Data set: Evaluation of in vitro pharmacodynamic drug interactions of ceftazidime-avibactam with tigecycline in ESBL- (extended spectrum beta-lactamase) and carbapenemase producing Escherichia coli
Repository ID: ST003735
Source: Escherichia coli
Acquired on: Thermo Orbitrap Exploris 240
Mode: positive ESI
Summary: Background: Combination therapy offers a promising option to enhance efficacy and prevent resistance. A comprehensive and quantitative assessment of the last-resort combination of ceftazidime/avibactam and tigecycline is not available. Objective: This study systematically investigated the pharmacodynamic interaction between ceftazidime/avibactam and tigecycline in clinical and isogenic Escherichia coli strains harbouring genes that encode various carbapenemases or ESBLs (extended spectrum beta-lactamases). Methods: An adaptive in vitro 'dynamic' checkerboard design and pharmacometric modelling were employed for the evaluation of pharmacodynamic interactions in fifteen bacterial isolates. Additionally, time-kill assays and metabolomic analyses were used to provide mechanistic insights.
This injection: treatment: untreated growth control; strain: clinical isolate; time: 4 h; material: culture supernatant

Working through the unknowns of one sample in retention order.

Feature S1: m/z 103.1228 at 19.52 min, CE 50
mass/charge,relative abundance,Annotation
64.4512,80,
86.0963,999,C5H12N+ (NH3 lost)
87.5045,75,
-> [M+H]+ of C5H14N2, probably Cadaverine, NCCCCCN. Class: Organonitrogen compounds. A better scan would help confirm this. Confidence 0.85.
Candidates for C5H14N2 [M+H]+, with the chance of each: Cadaverine, NCCCCCN, p=0.85 | other, p=0.15

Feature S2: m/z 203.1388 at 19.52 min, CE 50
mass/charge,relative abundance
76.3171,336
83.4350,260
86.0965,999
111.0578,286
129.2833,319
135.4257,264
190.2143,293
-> The ion is C9H19N2O3+. Some main peaks are unassigned, so the spectrum may be mixed.

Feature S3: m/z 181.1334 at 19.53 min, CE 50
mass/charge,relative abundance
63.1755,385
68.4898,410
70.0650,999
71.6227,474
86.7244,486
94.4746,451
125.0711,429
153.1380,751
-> The ion is C10H17N2O+. Some main peaks are unassigned, so the spectrum may be mixed.

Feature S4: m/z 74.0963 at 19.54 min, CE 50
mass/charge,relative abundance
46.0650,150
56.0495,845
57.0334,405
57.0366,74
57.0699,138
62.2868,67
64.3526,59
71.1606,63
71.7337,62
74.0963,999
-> C4H12N+; most likely C4H11N as [M+H]+. No structure assigned. The spectrum may be mixed.

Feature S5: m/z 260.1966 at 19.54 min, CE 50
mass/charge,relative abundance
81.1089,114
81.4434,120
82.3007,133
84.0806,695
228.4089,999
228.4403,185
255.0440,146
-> Ion formula probably C12H26N3O3+. Some main peaks are unassigned, so the spectrum may be mixed.

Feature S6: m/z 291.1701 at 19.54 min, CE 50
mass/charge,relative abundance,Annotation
84.0254,96,
98.0963,999,C6H12N+
228.4138,186,
-> C16H23N2O3+; most likely C16H22N2O3 as [M+H]+. No structure assigned. A better scan would help confirm this. Confidence 0.78.
Candidates for C16H22N2O3 [M+H]+, with the chance of each: ethyl piperidinoacetylaminobenzoate, CCOC(=O)c1ccc(NC(=O)CN2CCCCC2)cc1, p=0.41 | other, p=0.59

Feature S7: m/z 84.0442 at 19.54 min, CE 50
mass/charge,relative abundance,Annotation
48.7029,113,
56.0495,807,C3H6N+ (CO lost)
56.3222,126,
84.0444,999,C4H6NO+ (precursor)
-> The ion is C4H6NO+. A better scan would help confirm this. Confidence 0.98. The spectrum may be mixed.

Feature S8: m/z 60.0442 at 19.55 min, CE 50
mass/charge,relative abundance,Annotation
42.0338,34,C2H4N+ (H2O lost)
43.0178,446,C2H3O+ (NH3 lost)
60.0443,999,C2H6NO+ (precursor)
-> The ion is C2H6NO+. Confidence 0.99.
Candidates for C2H5NO [M+H]+, with the chance of each: N-Methylformamide, CNC=O, p=0.05 | Acetamide, CC(N)=O, p=0.04 | Aminoacetaldehyde, NCC=O, p=0.04 | other, p=0.87

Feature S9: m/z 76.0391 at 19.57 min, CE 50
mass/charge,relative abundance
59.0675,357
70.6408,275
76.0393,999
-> Ion formula probably C2H6NO2+. A better scan would help confirm this.

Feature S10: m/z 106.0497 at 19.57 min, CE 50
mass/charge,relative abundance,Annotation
42.0338,139,C2H4N+ (CH2O2 + H2O lost)
57.8513,67,
60.0443,999,C2H6NO+ (CH2O2 lost)
69.7518,67,
70.9060,74,
-> C3H8NO3+; most likely C3H7NO3 as [M+H]+. No structure assigned. Confidence 0.86.
Candidates for C3H7NO3 [M+H]+, with the chance of each: SERINE, NC(CO)C(=O)O, p=0.34 | other, p=0.66

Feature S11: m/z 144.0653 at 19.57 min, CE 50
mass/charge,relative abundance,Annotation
55.0541,191,C4H7+ (C2H3NO3 lost)
70.0651,331,C4H8N+ (C2H2O3 lost)
72.0807,136,C4H10N+ (C2O3 lost)
98.0602,495,C5H8NO+ (CH2O2 lost)
98.0965,999,
-> C6H10NO3+; most likely C6H9NO3 as [M+H]+. No structure assigned. Confidence 0.91. The spectrum may be mixed.

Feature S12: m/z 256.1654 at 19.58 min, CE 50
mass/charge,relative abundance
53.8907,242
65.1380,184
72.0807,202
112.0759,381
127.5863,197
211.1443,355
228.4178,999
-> Ion formula probably C12H22N3O3+. Some main peaks are unassigned, so the spectrum may be mixed.

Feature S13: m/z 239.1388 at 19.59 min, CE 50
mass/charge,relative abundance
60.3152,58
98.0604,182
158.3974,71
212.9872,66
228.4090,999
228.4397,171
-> The ion is C12H19N2O3+. A better scan would help confirm this. Some main peaks are unassigned, so the spectrum may be mixed.

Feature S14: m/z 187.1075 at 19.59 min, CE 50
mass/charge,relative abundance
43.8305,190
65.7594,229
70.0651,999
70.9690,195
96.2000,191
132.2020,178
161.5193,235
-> The ion is C8H15N2O3+. A better scan would help confirm this. Some main peaks are unassigned, so the spectrum may be mixed.

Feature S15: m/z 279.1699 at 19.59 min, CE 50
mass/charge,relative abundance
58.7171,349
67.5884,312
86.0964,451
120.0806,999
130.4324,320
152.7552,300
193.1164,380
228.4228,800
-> Ion formula probably C15H23N2O3+. Some main peaks are unassigned, so the spectrum may be mixed.

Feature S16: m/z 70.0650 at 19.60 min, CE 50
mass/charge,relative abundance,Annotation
41.0385,6,C3H5+ (CH3N lost)
43.0541,8,C3H7+ (HCN lost)
68.0494,10,
70.0650,999,C4H8N+ (precursor)
-> The ion is C4H8N+. Possibly formed in the source. Confidence 0.99.

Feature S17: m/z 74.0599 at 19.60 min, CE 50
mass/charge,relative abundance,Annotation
46.0652,193,C2H8N+ (CO lost)
49.8611,77,
56.0494,881,C3H6N+ (H2O lost)
57.0335,373,C3H5O+ (NH3 lost)
57.0702,108,
59.7381,69,
74.0599,999,C3H8NO+ (precursor)
-> C3H8NO+; most likely C3H7NO as [M+H]+. No structure assigned. Confidence 0.89.
Candidates for C3H7NO [M+H]+, with the chance of each: Aminoacetone, CC(=O)CN, p=0.39 | Propanamide, CCC(N)=O, p=0.09 | 2-aminoprop-2-en-1-ol, C=C(N)CO, p=0.03 | other, p=0.49

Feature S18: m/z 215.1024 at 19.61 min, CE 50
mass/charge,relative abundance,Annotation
70.0650,999,C4H8N+
72.0807,22,
-> C9H15N2O4+; most likely C9H14N2O4 as [M+H]+. No structure assigned. Confidence 0.88. The spectrum may be mixed.

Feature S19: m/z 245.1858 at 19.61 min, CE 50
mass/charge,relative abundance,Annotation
56.0094,37,
69.0698,102,C5H9+
70.0651,168,C4H8N+
86.0964,999,C5H12N+
105.0975,36,
120.0807,82,C8H10N+
181.0971,65,
218.9457,44,
-> Tentatively H-Leu-Ile-OH, CCC(C)C(NC(=O)C(N)CC(C)C)C(=O)O or a related isomer (C12H24N2O3, [M+H]+). Confidence 0.57.

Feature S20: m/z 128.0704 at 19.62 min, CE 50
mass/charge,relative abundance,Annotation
55.0542,327,C4H7+ (C2H3NO2 lost)
70.0653,277,C4H8N+ (C2H2O2 lost)
71.9837,107,
82.0651,999,C5H8N+ (CH2O2 lost)
100.0762,379,C5H10NO+ (CO lost)
128.0702,484,C6H10NO2+ (precursor)
-> C6H10NO2+; most likely C6H9NO2 as [M+H]+. No structure assigned. Confidence 0.81.

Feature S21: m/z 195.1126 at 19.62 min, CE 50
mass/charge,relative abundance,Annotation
45.5556,178,
66.1691,182,
70.0652,999,C4H8N+
89.3691,217,
98.0600,326,C5H8NO+ (C5H7NO lost)
109.7060,185,
133.8054,184,
195.1127,624,C10H15N2O2+ (precursor)
-> Tentatively O=C1C2CCCN2C(=O)C2CCCN12 or a related isomer (C10H14N2O2, [M+H]+). Confidence 0.52. The spectrum may be mixed.
Candidates for C10H14N2O2 [M+H]+, with the chance of each: O=C1C2CCCN2C(=O)C2CCCN12, p=0.29 | other, p=0.71

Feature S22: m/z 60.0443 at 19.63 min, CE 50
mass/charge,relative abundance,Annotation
42.0338,29,C2H4N+ (H2O lost)
43.0178,465,C2H3O+ (NH3 lost)
60.0443,999,C2H6NO+ (precursor)
-> The ion is C2H6NO+. Class: Carboximidic acids and derivatives. Possibly formed in the source. Confidence 1.00.

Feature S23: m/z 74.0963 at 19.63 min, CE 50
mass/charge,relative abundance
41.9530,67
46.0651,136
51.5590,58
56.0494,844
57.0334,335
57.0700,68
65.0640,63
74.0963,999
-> C4H12N+; most likely C4H11N as [M+H]+. No structure assigned. The spectrum may be mixed.

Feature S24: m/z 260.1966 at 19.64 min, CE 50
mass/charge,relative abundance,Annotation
79.5714,169,
84.0806,999,C5H10N+
86.0966,297,C5H12N+
162.9674,204,
185.2717,184,
228.4039,264,
228.4292,366,
-> The ion is C12H26N3O3+. Confidence 0.96.
Candidates for C12H25N3O3 [M+H]+, with the chance of each: H-Lys-Leu-OH, CC(C)CC(NC(=O)C(N)CCCCN)C(=O)O, p=0.10 | other, p=0.90

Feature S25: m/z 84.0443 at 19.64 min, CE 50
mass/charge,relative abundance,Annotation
51.5181,106,
53.8601,99,
56.0495,990,C3H6N+ (CO lost)
84.0442,999,C4H6NO+ (precursor)
-> The ion is C4H6NO+. A better scan would help confirm this. Confidence 0.97. The spectrum may be mixed.

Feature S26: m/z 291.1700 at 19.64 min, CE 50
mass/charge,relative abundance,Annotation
55.2250,127,
60.1196,115,
64.6997,102,
97.6920,114,
98.0599,112,C5H8NO+
98.0965,999,C6H12N+
228.4243,246,
266.0161,124,
-> C16H23N2O3+; most likely C16H22N2O3 as [M+H]+. No structure assigned. Confidence 0.85.
Candidates for C16H22N2O3 [M+H]+, with the chance of each: ethyl piperidinoacetylaminobenzoate, CCOC(=O)c1ccc(NC(=O)CN2CCCCC2)cc1, p=0.48 | other, p=0.52

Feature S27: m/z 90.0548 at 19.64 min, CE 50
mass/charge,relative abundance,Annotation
44.0494,999,C2H6N+ (CH2O2 lost)
72.0810,26,
90.0550,47,C3H8NO2+ (precursor)
-> C3H8NO2+; most likely C3H7NO2 as [M+H]+. No structure assigned. Confidence 0.83.
Candidates for C3H7NO2 [M+H]+, with the chance of each: Alanine, CC(N)C(=O)O, p=0.34 | other, p=0.66

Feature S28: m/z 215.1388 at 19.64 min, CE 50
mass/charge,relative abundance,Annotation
70.0650,999,C4H8N+
72.0807,23,
215.1407,22,C10H19N2O3+ (precursor)
-> [M+H]+ of C10H18N2O3; probably H-Pro-Val-OH, CC(C)C(NC(=O)C1CCCN1)C(=O)O or a near isomer. Confidence 0.78.
Candidates for C10H18N2O3 [M+H]+, with the chance of each: H-Pro-Val-OH, CC(C)C(NC(=O)C1CCCN1)C(=O)O, p=0.78 | other, p=0.22

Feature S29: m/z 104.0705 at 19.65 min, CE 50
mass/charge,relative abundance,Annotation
56.0494,999,C3H6N+ (CH4O2 lost)
57.0334,54,C3H5O+ (CH5NO lost)
58.0651,131,C3H8N+ (CH2O2 lost)
61.0106,716,
67.0040,44,
74.0603,57,C3H8NO+ (CH2O lost)
87.0442,60,C4H7O2+ (NH3 lost)
104.0705,60,C4H10NO2+ (precursor)
-> C4H10NO2+; most likely C4H9NO2 as [M+H]+. No structure assigned. Confidence 0.86.
Candidates for C4H9NO2 [M+H]+, with the chance of each: (3-aminooxetan-3-yl)methanol, NC1(CO)COC1, p=0.11 | other, p=0.89
